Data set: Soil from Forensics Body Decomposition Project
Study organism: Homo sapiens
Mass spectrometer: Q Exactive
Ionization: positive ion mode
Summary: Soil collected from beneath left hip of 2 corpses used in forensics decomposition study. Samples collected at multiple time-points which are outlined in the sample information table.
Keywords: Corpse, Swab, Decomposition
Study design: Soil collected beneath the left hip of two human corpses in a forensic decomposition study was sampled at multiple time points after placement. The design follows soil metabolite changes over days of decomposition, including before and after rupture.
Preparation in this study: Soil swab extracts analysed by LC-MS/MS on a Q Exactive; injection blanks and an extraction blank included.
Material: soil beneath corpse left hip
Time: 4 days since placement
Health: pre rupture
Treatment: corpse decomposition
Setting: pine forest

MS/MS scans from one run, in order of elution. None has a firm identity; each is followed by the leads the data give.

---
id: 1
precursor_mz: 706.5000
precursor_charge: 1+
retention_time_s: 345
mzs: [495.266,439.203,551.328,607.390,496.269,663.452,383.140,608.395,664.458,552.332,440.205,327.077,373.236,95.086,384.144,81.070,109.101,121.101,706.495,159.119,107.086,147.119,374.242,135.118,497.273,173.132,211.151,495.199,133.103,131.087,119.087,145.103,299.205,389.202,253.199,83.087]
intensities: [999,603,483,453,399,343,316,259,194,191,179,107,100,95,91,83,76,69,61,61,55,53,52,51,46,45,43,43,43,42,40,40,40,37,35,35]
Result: Mass differences fit C3H6 to 664.458. Small ions: 121.101 C9H13+, 109.101 C8H13+, 107.086 C8H11+, 95.086 C7H11+, 81.070 C6H9+. No confident formula. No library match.

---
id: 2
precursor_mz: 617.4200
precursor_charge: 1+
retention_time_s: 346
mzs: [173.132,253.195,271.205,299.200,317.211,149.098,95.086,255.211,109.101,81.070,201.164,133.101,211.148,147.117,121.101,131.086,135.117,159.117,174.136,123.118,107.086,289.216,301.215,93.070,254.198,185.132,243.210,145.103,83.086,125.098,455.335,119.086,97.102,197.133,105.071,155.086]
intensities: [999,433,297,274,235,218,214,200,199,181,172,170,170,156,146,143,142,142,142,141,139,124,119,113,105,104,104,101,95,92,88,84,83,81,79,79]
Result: Ion formula probably C40H57O5+.
Peaks: m/z 81.070 C6H9+; m/z 83.086 C6H11+; m/z 93.070 C7H9+; m/z 95.086 C7H11+; m/z 97.102 C7H13+; m/z 107.086 C8H11+; m/z 109.101 C8H13+; m/z 119.086 C9H11+; m/z 121.101 C9H13+; m/z 131.086 C10H11+; m/z 133.101 C10H13+; m/z 135.117 C10H15+; m/z 147.117 C11H15+; m/z 155.086 C12H11+; m/z 159.117 C12H15+; m/z 173.132 C13H17+; m/z 185.132 C14H17+; m/z 197.133 C15H17+; m/z 201.164 C15H21+; m/z 211.148 C16H19+; m/z 243.210 C18H27+; m/z 253.195 C19H25+; m/z 255.211 C19H27+; m/z 271.205 C19H27O+; m/z 289.216 C19H29O2+; m/z 299.200 C20H27O2+; m/z 301.215 C20H29O2+; m/z 317.211 C20H29O3+; m/z 455.335 C33H43O+

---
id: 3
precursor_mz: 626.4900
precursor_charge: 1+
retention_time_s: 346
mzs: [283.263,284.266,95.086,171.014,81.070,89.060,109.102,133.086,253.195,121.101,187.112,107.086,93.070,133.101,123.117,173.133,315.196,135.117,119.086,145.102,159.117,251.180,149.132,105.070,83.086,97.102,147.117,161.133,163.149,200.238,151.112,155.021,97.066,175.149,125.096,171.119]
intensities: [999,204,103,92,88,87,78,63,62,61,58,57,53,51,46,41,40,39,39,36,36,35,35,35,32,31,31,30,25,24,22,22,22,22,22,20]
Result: Small ions: 133.101 C10H13+, 121.101 C9H13+, 109.102 C8H13+, 107.086 C8H11+, 95.086 C7H11+, 93.070 C7H9+, 89.060 C4H9O2+, 81.070 C6H9+. No confident formula. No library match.

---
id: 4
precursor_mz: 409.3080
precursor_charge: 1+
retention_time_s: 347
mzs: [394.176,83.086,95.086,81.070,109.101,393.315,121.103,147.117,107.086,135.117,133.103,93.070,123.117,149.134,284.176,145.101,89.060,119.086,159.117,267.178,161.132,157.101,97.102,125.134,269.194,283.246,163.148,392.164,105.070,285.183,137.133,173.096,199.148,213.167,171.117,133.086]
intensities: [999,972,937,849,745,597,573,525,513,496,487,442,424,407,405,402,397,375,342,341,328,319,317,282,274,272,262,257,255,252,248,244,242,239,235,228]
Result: Small ions: 171.117 C13H15+, 163.148 C12H19+, 161.132 C12H17+, 159.117 C12H15+, 157.101 C12H13+, 147.117 C11H15+, 145.101 C11H13+, 137.133 C10H17+, 135.117 C10H15+, 123.117 C9H15+, 119.086 C9H11+, 109.101 C8H13+, 107.086 C8H11+, 105.070 C8H9+, 97.102 C7H13+, 95.086 C7H11+, 93.070 C7H9+, 89.060 C4H9O2+, 83.086 C6H11+, 81.070 C6H9+. Often a marker: 89.060 (polyethylene glycol unit); isomers are possible. No confident formula. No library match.

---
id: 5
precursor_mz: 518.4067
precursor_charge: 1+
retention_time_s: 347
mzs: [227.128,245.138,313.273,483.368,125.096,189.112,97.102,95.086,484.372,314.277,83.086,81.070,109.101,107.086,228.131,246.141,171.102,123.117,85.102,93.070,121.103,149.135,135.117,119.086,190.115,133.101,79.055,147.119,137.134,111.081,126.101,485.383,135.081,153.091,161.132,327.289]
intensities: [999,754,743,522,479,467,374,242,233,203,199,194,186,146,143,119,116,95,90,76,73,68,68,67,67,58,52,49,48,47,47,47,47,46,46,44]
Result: Ion formula probably C28H56NO7+.
Peaks: m/z 79.055 C6H7+; m/z 81.070 C6H9+; m/z 83.086 C6H11+; m/z 85.102 C6H13+; m/z 93.070 C7H9+; m/z 95.086 C7H11+; m/z 97.102 C7H13+; m/z 107.086 C8H11+; m/z 109.101 C8H13+; m/z 111.081 C7H11O+; m/z 119.086 C9H11+; m/z 123.117 C9H15+; m/z 125.096 C8H13O+; m/z 133.101 C10H13+; m/z 135.081 C9H11O+; m/z 135.117 C10H15+; m/z 153.091 C9H13O2+; m/z 161.132 C12H17+; m/z 171.102 C9H15O3+; m/z 189.112 C9H17O4+; m/z 227.128 C12H19O4+; m/z 245.138 C12H21O5+; m/z 313.273 C19H37O3+; m/z 327.289 C20H39O3+; m/z 483.368 C28H51O6+ (H2O + NH3 lost)

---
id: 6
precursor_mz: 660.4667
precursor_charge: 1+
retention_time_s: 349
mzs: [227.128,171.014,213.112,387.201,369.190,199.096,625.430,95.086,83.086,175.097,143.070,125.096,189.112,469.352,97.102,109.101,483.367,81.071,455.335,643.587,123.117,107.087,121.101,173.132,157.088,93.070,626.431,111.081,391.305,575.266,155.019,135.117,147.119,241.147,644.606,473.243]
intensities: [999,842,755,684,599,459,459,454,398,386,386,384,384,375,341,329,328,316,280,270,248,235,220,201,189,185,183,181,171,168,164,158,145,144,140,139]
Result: Ion formula probably C35H66NO10+.
Peaks: m/z 81.071 C6H9+; m/z 83.086 C6H11+; m/z 93.070 C7H9+; m/z 95.086 C7H11+; m/z 97.102 C7H13+; m/z 109.101 C8H13+; m/z 111.081 C7H11O+; m/z 121.101 C9H13+; m/z 123.117 C9H15+; m/z 125.096 C8H13O+; m/z 135.117 C10H15+; m/z 143.070 C7H11O3+; m/z 155.019 C3H7O7+; m/z 157.088 C11H11N+•; m/z 171.014 C3H7O8+; m/z 173.132 C13H17+; m/z 175.097 C8H15O4+; m/z 189.112 C9H17O4+; m/z 199.096 C10H15O4+; m/z 213.112 C11H17O4+; m/z 227.128 C12H19O4+; m/z 241.147 C16H19NO+•; m/z 387.201 C19H31O8+; m/z 391.305 C21H43O6+; m/z 455.335 C26H47O6+; m/z 469.352 C27H49O6+; m/z 483.367 C28H51O6+; m/z 625.430 C35H61O9+ (H2O + NH3 lost)

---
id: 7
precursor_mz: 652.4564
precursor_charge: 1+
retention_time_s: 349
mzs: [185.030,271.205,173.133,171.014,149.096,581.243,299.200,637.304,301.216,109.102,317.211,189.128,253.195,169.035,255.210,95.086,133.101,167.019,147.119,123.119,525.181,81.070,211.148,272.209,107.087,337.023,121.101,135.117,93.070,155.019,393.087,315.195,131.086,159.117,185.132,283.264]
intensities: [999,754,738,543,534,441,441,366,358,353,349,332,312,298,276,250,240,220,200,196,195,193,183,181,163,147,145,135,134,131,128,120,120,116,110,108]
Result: Ion C40H62NO6+, likely [M+NH4]+ of C40H58O6; structure open. A better scan would help confirm this.
Peaks: m/z 81.070 C6H9+; m/z 93.070 C7H9+; m/z 95.086 C7H11+; m/z 109.102 C8H13+; m/z 121.101 C9H13+; m/z 131.086 C10H11+; m/z 133.101 C10H13+; m/z 135.117 C10H15+; m/z 149.096 C10H13O+; m/z 159.117 C12H15+; m/z 173.133 C13H17+; m/z 185.132 C14H17+; m/z 189.128 C13H17O+; m/z 211.148 C16H19+; m/z 253.195 C19H25+; m/z 255.210 C19H27+; m/z 271.205 C19H27O+; m/z 283.264 C18H35O2+; m/z 299.200 C20H27O2+; m/z 301.216 C20H29O2+; m/z 315.195 C20H27O3+; m/z 317.211 C20H29O3+

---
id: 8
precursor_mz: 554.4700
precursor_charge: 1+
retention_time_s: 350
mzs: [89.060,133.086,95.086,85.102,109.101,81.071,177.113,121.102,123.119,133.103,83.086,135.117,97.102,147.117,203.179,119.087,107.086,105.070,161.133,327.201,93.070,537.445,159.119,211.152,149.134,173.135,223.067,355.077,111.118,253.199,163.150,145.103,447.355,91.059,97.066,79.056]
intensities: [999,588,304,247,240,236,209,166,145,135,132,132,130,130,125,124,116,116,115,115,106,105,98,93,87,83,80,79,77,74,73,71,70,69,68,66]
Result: Mass differences fit NH3 to 537.445. Small ions: 161.133 C12H17+, 147.117 C11H15+, 135.117 C10H15+, 121.102 C9H13+, 111.118 C8H15+, 109.101 C8H13+, 107.086 C8H11+, 105.070 C8H9+, 97.102 C7H13+, 95.086 C7H11+, 93.070 C7H9+, 89.060 C4H9O2+, 85.102 C6H13+, 83.086 C6H11+, 81.071 C6H9+, 79.056 C6H7+. Often a marker: 89.060 (polyethylene glycol unit); isomers are possible. No confident formula. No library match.

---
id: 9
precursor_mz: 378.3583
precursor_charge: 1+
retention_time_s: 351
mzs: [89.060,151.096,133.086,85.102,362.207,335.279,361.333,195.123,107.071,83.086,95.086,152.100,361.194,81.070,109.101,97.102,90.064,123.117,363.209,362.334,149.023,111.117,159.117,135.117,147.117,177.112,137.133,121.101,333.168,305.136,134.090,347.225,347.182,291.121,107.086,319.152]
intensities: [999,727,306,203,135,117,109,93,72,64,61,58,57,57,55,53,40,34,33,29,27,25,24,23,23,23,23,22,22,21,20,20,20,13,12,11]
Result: Tentatively 2-[2-(2-pentadecoxyethoxy)ethoxy]ethanol, CCCCCCCCCCCCCCCOCCOCCOCCO or a related isomer (C21H44O4, [M+NH4]+). Class: Organooxygen compounds.
Peaks: m/z 81.070 C6H9+; m/z 83.086 C6H11+; m/z 85.102 C6H13+; m/z 95.086 C7H11+; m/z 97.102 C7H13+; m/z 107.071 C4H11O3+; m/z 109.101 C8H13+; m/z 151.096 C6H15O4+; m/z 361.333 C21H45O4+ (NH3 lost)
Candidates for C21H44O4 [M+NH4]+, with the chance of each: 2-[2-(2-pentadecoxyethoxy)ethoxy]ethanol, CCCCCCCCCCCCCCCOCCOCCOCCO, p=0.63; other, p=0.37

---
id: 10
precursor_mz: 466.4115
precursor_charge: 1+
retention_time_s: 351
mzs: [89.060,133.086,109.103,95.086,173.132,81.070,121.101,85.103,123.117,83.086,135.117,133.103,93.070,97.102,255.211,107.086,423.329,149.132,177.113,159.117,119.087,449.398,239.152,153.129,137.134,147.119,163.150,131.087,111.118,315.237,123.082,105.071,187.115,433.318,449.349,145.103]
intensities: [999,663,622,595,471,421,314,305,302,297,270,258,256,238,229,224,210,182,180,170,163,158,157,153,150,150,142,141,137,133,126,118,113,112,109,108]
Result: Tentatively CCCCCCCCCCCCCCCOCCOCCOCCOCCOCCO or a related isomer (C25H52O6, [M+NH4]+). Class: Organooxygen compounds. A better scan would help confirm this.
Peaks: m/z 81.070 C6H9+; m/z 83.086 C6H11+; m/z 93.070 C7H9+; m/z 95.086 C7H11+; m/z 97.102 C7H13+; m/z 105.071 C8H9+; m/z 107.086 C8H11+; m/z 111.118 C8H15+; m/z 121.101 C9H13+; m/z 123.117 C9H15+; m/z 135.117 C10H15+; m/z 149.132 C11H17+; m/z 159.117 C12H15+; m/z 173.132 C13H17+; m/z 255.211 C19H27+
Candidates for C25H52O6 [M+NH4]+, with the chance of each: CCCCCCCCCCCCCCCOCCOCCOCCOCCOCCO, p=0.28; other, p=0.72

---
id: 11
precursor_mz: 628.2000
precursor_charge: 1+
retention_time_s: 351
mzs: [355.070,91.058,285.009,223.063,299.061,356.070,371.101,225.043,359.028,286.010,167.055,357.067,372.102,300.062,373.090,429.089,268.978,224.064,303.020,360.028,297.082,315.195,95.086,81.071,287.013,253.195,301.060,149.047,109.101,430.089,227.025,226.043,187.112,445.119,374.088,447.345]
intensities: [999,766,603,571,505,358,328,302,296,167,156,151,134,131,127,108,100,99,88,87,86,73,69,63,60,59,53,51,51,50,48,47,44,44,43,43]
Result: Likely siloxane background ion.

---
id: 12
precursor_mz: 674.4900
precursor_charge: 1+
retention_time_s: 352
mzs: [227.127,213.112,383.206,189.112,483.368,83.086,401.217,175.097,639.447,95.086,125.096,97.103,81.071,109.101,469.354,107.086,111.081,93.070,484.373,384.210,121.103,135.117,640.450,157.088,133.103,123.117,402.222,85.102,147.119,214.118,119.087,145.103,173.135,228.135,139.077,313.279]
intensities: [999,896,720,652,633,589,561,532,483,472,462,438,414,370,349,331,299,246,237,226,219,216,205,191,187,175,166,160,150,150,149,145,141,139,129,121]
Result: Ion formula probably C36H68NO10+.
Peaks: m/z 81.071 C6H9+; m/z 83.086 C6H11+; m/z 85.102 C6H13+; m/z 93.070 C7H9+; m/z 95.086 C7H11+; m/z 107.086 C8H11+; m/z 109.101 C8H13+; m/z 111.081 C7H11O+; m/z 119.087 C9H11+; m/z 123.117 C9H15+; m/z 125.096 C8H13O+; m/z 135.117 C10H15+; m/z 157.088 C11H11N+•; m/z 175.097 C8H15O4+; m/z 189.112 C9H17O4+; m/z 213.112 C11H17O4+; m/z 227.127 C12H19O4+; m/z 313.279 C22H35N+•; m/z 401.217 C20H33O8+; m/z 469.354 C27H49O6+; m/z 483.368 C28H51O6+; m/z 639.447 C36H63O9+ (H2O + NH3 lost)

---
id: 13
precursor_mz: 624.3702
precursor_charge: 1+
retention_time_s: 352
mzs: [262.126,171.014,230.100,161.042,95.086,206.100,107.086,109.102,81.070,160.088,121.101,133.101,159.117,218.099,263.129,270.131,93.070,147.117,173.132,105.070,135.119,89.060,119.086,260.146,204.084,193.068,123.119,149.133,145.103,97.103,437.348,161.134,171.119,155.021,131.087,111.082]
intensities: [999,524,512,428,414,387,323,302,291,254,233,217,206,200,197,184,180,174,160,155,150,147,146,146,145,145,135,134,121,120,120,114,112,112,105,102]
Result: Small ions: 173.132 C13H17+, 159.117 C12H15+, 149.133 C11H17+, 147.117 C11H15+, 133.101 C10H13+, 121.101 C9H13+, 119.086 C9H11+, 109.102 C8H13+, 107.086 C8H11+, 105.070 C8H9+, 97.103 C7H13+, 95.086 C7H11+, 93.070 C7H9+, 89.060 C4H9O2+, 81.070 C6H9+. No confident formula. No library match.

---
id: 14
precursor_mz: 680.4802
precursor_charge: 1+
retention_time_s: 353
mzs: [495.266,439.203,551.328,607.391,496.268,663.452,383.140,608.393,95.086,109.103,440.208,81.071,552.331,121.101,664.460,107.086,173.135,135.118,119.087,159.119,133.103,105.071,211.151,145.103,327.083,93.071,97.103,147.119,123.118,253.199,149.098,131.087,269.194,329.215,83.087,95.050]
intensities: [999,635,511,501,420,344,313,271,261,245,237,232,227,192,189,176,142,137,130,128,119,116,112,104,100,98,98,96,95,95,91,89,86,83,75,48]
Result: [M+NH4]+ of C42H63O4P, probably Tris(2,4-di-tert-butylphenyl)phosphate, CC(C)(C)c1ccc(OP(=O)(Oc2ccc(C(C)(C)C)cc2C(C)(C)C)Oc2ccc(C(C)(C)C)cc2C(C)(C)C)c(C(C)(C)C)c1. Class: Organic phosphoric acids and derivatives.
Peaks: m/z 83.087 C6H11+; m/z 95.050 C6H7O+; m/z 95.086 C7H11+; m/z 107.086 C8H11+; m/z 121.101 C9H13+; m/z 131.087 C10H11+; m/z 383.140 C22H24O4P+; m/z 439.203 C26H32O4P+; m/z 495.266 C30H40O4P+; m/z 551.328 C34H48O4P+; m/z 607.391 C38H56O4P+ (C4H11N lost); m/z 663.452 C42H64O4P+ (NH3 lost); m/z 664.460 C42H65O4P+•
Candidates for C42H63O4P [M+NH4]+, with the chance of each: Tris(2,4-di-tert-butylphenyl)phosphate, CC(C)(C)c1ccc(OP(=O)(Oc2ccc(C(C)(C)C)cc2C(C)(C)C)Oc2ccc(C(C)(C)C)cc2C(C)(C)C)c(C(C)(C)C)c1, p=0.79; other, p=0.21

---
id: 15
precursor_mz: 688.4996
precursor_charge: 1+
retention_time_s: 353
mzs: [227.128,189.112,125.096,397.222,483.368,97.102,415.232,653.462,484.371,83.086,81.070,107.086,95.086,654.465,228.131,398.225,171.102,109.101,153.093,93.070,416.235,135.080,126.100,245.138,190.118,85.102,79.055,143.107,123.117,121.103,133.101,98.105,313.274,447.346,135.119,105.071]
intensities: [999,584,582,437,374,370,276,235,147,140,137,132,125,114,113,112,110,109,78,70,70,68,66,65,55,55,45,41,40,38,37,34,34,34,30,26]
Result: Ion formula probably C37H70NO10+.
Peaks: m/z 79.055 C6H7+; m/z 81.070 C6H9+; m/z 83.086 C6H11+; m/z 85.102 C6H13+; m/z 93.070 C7H9+; m/z 95.086 C7H11+; m/z 97.102 C7H13+; m/z 107.086 C8H11+; m/z 109.101 C8H13+; m/z 123.117 C9H15+; m/z 125.096 C8H13O+; m/z 135.080 C9H11O+; m/z 143.107 C8H15O2+; m/z 171.102 C9H15O3+; m/z 189.112 C9H17O4+; m/z 227.128 C12H19O4+; m/z 245.138 C12H21O5+; m/z 415.232 C21H35O8+; m/z 483.368 C28H51O6+; m/z 653.462 C37H65O9+ (H2O + NH3 lost)

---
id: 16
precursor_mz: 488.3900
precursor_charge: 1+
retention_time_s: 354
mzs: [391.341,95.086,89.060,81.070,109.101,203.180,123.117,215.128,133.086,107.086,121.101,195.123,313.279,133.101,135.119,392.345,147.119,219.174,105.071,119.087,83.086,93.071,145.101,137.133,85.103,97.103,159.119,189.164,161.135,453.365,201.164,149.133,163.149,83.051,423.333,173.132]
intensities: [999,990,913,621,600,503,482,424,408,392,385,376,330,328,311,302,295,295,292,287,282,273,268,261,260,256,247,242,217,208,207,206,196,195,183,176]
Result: Small ions: 173.132 C13H17+, 163.149 C12H19+, 149.133 C11H17+, 145.101 C11H13+, 137.133 C10H17+, 133.101 C10H13+, 123.117 C9H15+, 121.101 C9H13+, 109.101 C8H13+, 107.086 C8H11+, 95.086 C7H11+, 89.060 C4H9O2+, 85.103 C6H13+, 83.086 C6H11+, 81.070 C6H9+. Often a marker: 89.060 (polyethylene glycol unit); isomers are possible. No confident formula. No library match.
